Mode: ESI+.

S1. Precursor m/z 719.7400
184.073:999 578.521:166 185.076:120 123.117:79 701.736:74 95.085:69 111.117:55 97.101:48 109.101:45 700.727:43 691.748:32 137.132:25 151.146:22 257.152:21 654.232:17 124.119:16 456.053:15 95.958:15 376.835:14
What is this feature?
Low-mass fragments fit 123.117 C9H15+, 111.117 C8H15+, 95.085 C7H11+. No confident formula. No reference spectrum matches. RT = 4124 s

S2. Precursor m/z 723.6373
264.268:999[C18H34N+] 265.270:175 184.072:159 578.623:113 106.919:106 135.116:105[C10H15+] 667.639:92[C46H83O2+ (CN2O lost)] 633.535:87 95.085:87[C7H11+] 422.332:87 590.246:86 527.160:82 238.153:73 165.832:71 269.701:69 173.122:65 93.952:62
What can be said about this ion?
A weak lead: Cer 47:8;O2, C47H79NO3, [M+NH4]+. RT = 4126 s

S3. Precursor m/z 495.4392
495.440:999[C31H59O4+ (precursor)] 95.085:536[C7H11+] 109.101:403[C8H13+] 211.205:264[C14H27O+] 123.117:218[C9H15+] 97.101:144[C7H13+] 111.117:114[C8H15+] 137.132:93[C10H17+] 183.174:89[C12H23O+] 239.236:45[C16H31O+] 439.203:43 193.194:43[C14H25+] 151.148:25[C11H19+] 165.164:19 383.141:16 476.516:13 125.132:12 221.226:8 99.117:8 93.069:7 477.518:7 141.127:6 99.081:6 135.116:6
Best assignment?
Best ion formula, uncertain: C31H59O4+. RT = 4127 s

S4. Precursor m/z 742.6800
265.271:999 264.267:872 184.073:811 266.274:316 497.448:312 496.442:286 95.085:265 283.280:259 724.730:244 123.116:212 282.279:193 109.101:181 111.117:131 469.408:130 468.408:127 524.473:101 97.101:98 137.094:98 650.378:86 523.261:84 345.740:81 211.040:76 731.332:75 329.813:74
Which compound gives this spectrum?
Low-mass fragments fit 123.116 C9H15+, 111.117 C8H15+, 109.101 C8H13+, 97.101 C7H13+, 95.085 C7H11+. No confident formula. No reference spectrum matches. RT = 4127 s

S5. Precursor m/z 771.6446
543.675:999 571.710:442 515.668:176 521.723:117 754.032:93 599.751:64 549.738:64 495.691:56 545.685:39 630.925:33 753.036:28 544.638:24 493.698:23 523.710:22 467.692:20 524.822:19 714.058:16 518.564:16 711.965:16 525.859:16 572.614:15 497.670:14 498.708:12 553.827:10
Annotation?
Ion formula C47H88NaO6+; adduct and structure open. A better scan would help confirm this. RT = 4131 s

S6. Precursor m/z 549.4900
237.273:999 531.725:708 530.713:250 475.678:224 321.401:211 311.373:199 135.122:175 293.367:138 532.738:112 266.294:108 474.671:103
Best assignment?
Ion formula C35H65O4+; adduct and structure open. A better scan would help confirm this. RT = 4134 s

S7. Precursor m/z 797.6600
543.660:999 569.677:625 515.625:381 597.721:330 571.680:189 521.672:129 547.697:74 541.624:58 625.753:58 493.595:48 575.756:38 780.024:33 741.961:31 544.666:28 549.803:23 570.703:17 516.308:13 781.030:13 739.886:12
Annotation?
Best ion formula, uncertain: C49H90NaO6+. A better scan would help confirm this. RT = 4138 s

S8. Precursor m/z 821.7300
569.455:999[C32H61N2O6+] 547.471:945[C35H63O4+] 709.527:874 549.478:559 567.438:492[C32H59N2O6+] 595.467:466[C34H63N2O6+] 548.472:410 550.482:378[C34H64NO4+] 545.456:366 135.116:356[C10H15+] 573.485:355[C32H65N2O6+] 539.407:329[C30H55N2O6+] 121.101:315[C9H13+] 565.420:313 571.467:311[C32H63N2O6+] 593.455:297 109.101:269[C8H13+] 765.592:261 541.419:245[C30H57N2O6+] 521.446:241 95.085:219[C7H11+] 543.438:202[C30H59N2O6+] 517.426:187 123.117:187[C9H15+] 403.202:174 97.101:163[C7H13+] 555.587:148[C40H75+] 584.879:145 111.116:142[C8H15+] 214.152:129 820.003:123 301.192:123[C18H25N2O2+] 584.311:122 602.284:122 584.587:115 367.867:113
Best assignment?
Best ion formula, uncertain: C50H97N2O6+. This ion alone may not settle the call. RT = 4145 s

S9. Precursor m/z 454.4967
300.325:999[C19H42NO+ (C11H22 lost)] 282.315:620[C19H40N+ (C11H24O lost)] 454.497:505[C30H64NO+ (precursor)] 284.331:358[C19H42N+ (C11H22O lost)] 216.231:69[C13H30NO+] 283.323:68 410.471:27 268.299:18 97.101:14 100.112:14
What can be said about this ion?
C30H64NO+; most likely C30H64NO as [M]+. No structure assigned. RT = 4148 s

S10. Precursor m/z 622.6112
622.610:999[C40H80NO3+ (precursor)] 282.315:299[C19H40N+] 370.331:129[C22H44NO3+] 103.039:54[C4H7O3+] 604.590:36 324.325:33[C21H42NO+] 323.330:31[C22H43O+] 267.268:30[C18H35O+] 591.624:21 298.310:21[C19H40NO+] 352.320:16[C22H42NO2+] 398.362:16[C24H48NO3+] 296.331:15[C20H42N+] 604.664:14 118.050:14[C4H8NO3+] 592.628:12 300.325:10 146.081:9 384.347:7 326.340:5 356.388:5 340.391:5 328.358:5
Identity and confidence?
Best ion formula, uncertain: C40H80NO3+. A better scan would help confirm this. RT = 4149 s

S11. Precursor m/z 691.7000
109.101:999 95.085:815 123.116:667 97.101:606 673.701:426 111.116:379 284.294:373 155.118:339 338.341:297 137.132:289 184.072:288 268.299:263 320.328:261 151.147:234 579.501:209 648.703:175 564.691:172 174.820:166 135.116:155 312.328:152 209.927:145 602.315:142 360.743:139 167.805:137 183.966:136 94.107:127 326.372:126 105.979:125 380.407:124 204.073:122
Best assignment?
Low-mass fragments fit 151.147 C11H19+, 137.132 C10H17+, 135.116 C10H15+, 123.116 C9H15+, 111.116 C8H15+, 109.101 C8H13+, 97.101 C7H13+, 95.085 C7H11+. No confident formula. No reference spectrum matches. RT = 4152 s

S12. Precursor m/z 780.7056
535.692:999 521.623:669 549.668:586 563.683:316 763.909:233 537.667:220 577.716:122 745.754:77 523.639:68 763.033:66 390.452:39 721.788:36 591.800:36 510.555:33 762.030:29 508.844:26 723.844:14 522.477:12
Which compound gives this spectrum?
Ion formula C48H94NO6+; adduct and structure open. A better scan would help confirm this. RT = 4156 s

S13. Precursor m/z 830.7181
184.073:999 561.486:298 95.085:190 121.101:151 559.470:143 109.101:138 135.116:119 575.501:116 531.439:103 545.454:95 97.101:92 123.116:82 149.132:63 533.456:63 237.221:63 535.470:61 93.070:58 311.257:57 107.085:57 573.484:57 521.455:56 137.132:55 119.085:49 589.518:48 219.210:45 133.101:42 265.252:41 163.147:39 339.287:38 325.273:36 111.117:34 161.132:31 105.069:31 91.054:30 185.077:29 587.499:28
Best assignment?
Low-mass fragments fit 149.132 C11H17+, 137.132 C10H17+, 135.116 C10H15+, 123.116 C9H15+, 121.101 C9H13+, 109.101 C8H13+, 107.085 C8H11+, 97.101 C7H13+, 95.085 C7H11+, 93.070 C7H9+. No confident formula. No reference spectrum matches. RT = 4156 s

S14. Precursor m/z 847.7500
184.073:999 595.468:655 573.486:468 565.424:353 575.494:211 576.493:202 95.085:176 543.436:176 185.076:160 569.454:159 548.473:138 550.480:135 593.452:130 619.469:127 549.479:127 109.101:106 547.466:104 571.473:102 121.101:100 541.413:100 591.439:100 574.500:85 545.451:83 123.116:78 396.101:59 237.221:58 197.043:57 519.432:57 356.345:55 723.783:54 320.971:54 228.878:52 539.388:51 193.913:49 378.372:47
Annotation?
Low-mass fragments fit 123.116 C9H15+, 121.101 C9H13+, 109.101 C8H13+, 95.085 C7H11+. No confident formula. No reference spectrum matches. RT = 4158 s

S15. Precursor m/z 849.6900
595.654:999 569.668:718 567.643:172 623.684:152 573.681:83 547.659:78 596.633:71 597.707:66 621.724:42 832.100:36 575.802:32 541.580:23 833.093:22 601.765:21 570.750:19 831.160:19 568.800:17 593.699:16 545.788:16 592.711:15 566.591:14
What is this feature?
Best ion formula, uncertain: C53H94NaO6+. A better scan would help confirm this. RT = 4159 s

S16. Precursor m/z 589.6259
109.101:999[C8H13+] 123.117:851[C9H15+] 95.085:652[C7H11+] 151.148:631[C11H19+] 97.101:592[C7H13+] 111.117:460[C8H15+] 137.132:459[C10H17+] 165.163:287[C12H21+] 99.080:246[C6H11O+] 125.132:199[C9H17+] 141.127:124[C9H17O+] 193.194:124[C14H25+] 253.253:119[C17H33O+] 211.205:116[C14H27O+] 169.158:111[C11H21O+] 295.299:110[C20H39O+] 121.101:99[C9H13+] 127.111:91[C8H15O+] 179.179:90[C13H23+] 113.096:89[C7H13O+] 309.313:83[C21H41O+] 320.331:78 337.345:77[C23H45O+] 463.486:75[C32H63O+ (C9H18 lost)] 505.535:71[C35H69O+ (C6H12 lost)] 225.221:70[C15H29O+] 421.438:69[C29H57O+ (C12H24 lost)] 379.388:69 393.406:67[C27H53O+ (C14H28 lost)] 348.362:66 323.331:63[C22H43O+] 183.175:59[C12H23O+] 351.363:57[C24H47O+] 571.629:56 135.116:54[C10H15+] 365.378:51[C25H49O+]
Best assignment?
Best ion formula, uncertain: C41H81O+. RT = 4159 s

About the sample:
Source: Homo sapiens
Mass spectrometer: LTQ Orbitrap Velos
Study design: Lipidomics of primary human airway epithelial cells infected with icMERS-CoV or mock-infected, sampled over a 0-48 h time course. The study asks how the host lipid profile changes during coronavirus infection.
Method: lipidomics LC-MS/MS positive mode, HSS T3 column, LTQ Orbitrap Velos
Treatment: icMERS-CoV infection
Material: primary human airway epithelial cells
Time: 36 h
Dataset: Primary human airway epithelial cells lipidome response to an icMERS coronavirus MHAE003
